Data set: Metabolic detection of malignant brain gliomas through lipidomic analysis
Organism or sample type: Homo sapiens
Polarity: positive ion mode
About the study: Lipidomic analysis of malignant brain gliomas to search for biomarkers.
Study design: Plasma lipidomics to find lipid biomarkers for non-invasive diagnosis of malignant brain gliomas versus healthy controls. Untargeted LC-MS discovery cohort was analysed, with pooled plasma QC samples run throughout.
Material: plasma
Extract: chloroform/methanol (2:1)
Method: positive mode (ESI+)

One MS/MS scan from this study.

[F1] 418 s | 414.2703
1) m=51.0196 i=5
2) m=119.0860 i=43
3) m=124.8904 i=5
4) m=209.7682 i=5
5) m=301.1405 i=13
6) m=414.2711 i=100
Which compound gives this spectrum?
Best ion formula, uncertain: C24H38NaO4+. What was isolated is the M+1 isotope of that ion. Estimated probability 0.60.
